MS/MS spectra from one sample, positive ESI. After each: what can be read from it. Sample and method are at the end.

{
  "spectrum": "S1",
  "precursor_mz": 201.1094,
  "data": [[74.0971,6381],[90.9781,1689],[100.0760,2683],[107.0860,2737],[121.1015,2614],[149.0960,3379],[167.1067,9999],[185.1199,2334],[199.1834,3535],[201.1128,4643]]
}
Ion formula probably C8H18NaO4+. This ion alone may not settle the call. Some main peaks are unassigned, so the spectrum may be mixed. Retention 393 s.

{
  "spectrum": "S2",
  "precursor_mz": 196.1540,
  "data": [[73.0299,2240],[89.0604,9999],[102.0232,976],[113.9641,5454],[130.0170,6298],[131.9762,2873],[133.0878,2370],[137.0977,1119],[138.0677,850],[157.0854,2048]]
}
Likely formula C8H18O4 ([M+NH4]+, ion C8H22NO4+). Some main peaks are unassigned, so the spectrum may be mixed. Retention 398 s.

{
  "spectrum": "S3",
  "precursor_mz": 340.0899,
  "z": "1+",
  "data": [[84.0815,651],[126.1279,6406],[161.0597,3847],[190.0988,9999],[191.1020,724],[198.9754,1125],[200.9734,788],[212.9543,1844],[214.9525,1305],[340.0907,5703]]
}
Low-mass fragments fit 126.1279 C8H16N+, 84.0815 C5H10N+. Ranked ion formulas (unconfirmed): C10H19N3O8P+, score 0.19. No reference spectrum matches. Retention 400 s.

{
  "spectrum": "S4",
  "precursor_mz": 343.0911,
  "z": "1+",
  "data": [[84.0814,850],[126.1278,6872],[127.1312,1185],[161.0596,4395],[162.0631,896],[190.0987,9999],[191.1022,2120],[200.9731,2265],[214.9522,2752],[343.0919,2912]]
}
Low-mass fragments fit 126.1278 C8H16N+, 84.0814 C5H10N+. No formula scored well. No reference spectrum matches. Retention 401 s.

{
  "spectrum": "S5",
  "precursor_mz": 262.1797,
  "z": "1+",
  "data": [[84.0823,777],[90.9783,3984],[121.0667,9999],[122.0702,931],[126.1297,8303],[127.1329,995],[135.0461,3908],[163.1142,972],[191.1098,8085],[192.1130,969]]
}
Low-mass fragments fit 126.1297 C8H16N+, 84.0823 C5H10N+. No formula scored well. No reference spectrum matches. Retention 408 s.

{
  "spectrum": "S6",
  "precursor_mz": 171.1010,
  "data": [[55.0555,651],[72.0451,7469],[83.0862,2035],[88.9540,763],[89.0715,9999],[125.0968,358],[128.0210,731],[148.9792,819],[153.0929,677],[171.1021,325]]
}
Ion formula probably C9H15O3+. This ion alone may not settle the call. Retention 409 s.

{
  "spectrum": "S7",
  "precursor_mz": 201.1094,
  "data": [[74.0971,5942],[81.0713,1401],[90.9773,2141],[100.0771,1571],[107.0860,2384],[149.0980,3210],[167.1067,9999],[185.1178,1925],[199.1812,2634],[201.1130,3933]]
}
Ion formula probably C8H18NaO4+. This ion alone may not settle the call. Some main peaks are unassigned, so the spectrum may be mixed. Retention 416 s.

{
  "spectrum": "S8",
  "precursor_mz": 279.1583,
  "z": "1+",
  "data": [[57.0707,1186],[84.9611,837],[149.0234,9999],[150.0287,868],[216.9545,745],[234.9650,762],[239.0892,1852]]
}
Likely formula C16H22O4 ([M+H]+, ion C16H23O4+). Class: Benzene and substituted derivatives. This scan alone may not settle the call. Estimated probability 0.89. Retention 419 s.
Annotated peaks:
  57.0707 = C4H9+
  149.0234 = C8H5O3+ (C8H18O lost)
Ranked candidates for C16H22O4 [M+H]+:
  0.42 Dibutyl phthalate, CCCCOC(=O)c1ccccc1C(=O)OCCCC
  0.08 Diisobutyl phthalate, CC(C)COC(=O)c1ccccc1C(=O)OCC(C)C
  0.50 other

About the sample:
Study organism: Law enforcement seizures, Powder
Sample: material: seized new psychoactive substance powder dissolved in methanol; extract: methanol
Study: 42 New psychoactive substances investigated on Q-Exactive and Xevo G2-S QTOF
